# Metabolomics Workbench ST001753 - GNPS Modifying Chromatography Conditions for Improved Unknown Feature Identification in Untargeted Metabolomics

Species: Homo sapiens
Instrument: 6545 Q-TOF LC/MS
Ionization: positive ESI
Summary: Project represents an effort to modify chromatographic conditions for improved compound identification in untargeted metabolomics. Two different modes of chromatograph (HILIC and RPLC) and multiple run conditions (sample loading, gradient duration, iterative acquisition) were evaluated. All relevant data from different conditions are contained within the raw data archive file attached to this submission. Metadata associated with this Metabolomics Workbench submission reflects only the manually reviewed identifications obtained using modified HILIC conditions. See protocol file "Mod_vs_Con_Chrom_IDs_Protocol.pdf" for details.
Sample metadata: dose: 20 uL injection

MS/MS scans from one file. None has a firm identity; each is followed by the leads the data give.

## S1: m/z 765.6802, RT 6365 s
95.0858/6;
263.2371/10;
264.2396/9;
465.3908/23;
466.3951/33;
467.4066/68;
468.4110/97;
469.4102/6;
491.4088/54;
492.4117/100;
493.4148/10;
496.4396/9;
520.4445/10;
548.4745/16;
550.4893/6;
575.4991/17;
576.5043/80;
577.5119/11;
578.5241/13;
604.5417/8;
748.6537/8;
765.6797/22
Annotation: Fragments with one fitting formula: 95.0858 C7H11+. No confident formula. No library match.

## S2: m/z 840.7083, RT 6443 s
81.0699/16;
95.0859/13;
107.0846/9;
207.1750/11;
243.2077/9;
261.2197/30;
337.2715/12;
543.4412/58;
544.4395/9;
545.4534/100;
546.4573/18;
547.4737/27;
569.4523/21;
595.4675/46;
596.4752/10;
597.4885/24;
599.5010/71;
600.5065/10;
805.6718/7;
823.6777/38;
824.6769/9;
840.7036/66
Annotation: The ion is C53H94NO6+. Likely class: Glycerolipids.
Fragment ions: 81.0699 = C6H9+; 95.0859 = C7H11+; 107.0846 = C8H11+; 207.1750 = C14H23O+; 543.4412 = C35H59O4+; 547.4737 = C38H61NO+•; 597.4885 = C39H65O4+; 599.5010 = C39H67O4+; 805.6718 = C53H89O5+ loss of H2O + NH3; 823.6777 = C53H91O6+ loss of NH3; 824.6769 = C52H90NO6+ loss of CH4; 840.7036 = C53H94NO6+ precursor

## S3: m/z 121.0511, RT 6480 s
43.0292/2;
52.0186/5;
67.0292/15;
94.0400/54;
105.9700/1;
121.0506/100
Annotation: Likely Purine, c1ncc2nc[nH]c2n1 (C5H4N4, [M+H]+).
Candidates for C5H4N4 [M+H]+, with the chance of each: Purine, c1ncc2nc[nH]c2n1, p=86%; none of these, p=14%
Fragment ions: 52.0186 = C3H2N+ loss of C2H3N3; 67.0292 = C3H3N2+ loss of C2H2N2; 94.0400 = C4H4N3+ loss of HCN; 121.0506 = C5H5N4+ precursor

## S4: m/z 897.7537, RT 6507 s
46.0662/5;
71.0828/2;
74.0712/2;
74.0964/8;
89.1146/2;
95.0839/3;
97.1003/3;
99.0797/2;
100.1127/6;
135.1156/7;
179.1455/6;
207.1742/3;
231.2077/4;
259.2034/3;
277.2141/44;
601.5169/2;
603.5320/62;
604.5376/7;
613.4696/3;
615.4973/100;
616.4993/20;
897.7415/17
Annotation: Ion formula probably C55H102NaO7+. The call may need more than this one scan.
Fragment ions: 277.2141 = C16H30NaO2+; 897.7415 = C55H102NaO7+ precursor

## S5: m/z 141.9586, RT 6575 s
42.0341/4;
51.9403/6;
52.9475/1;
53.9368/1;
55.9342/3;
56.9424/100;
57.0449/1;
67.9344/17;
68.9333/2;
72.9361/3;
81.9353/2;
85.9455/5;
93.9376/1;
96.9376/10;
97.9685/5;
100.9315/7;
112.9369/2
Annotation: Reads as inorganic or metal-containing ion.

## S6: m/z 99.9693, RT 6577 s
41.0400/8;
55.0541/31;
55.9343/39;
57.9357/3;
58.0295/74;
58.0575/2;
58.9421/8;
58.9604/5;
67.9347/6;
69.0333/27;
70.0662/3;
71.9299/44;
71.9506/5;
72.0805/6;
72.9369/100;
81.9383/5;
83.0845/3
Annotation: No confident formula. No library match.

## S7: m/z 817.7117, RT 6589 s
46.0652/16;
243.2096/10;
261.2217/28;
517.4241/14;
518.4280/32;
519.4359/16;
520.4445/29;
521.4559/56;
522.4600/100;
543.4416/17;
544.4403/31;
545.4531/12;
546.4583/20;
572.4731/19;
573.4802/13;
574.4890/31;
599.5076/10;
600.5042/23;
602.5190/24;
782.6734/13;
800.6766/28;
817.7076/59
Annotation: Mass differences fit H2O + NH3 to 782.6734. Fragments with one fitting formula: 46.0652 C2H8N+. No confident formula. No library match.

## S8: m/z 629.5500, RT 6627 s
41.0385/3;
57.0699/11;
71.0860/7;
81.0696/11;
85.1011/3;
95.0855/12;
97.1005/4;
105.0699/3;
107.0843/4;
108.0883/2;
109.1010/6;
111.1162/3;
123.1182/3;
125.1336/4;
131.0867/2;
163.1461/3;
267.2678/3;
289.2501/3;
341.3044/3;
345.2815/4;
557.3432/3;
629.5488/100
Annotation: Fragments with one fitting formula: 111.1162 C8H15+, 109.1010 C8H13+, 105.0699 C8H9+, 97.1005 C7H13+, 95.0855 C7H11+, 85.1011 C6H13+, 81.0696 C6H9+, 71.0860 C5H11+, 57.0699 C4H9+, 41.0385 C3H5+. Ranked ion formulas (unconfirmed): C41H73O4+ (65% of fragment height). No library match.
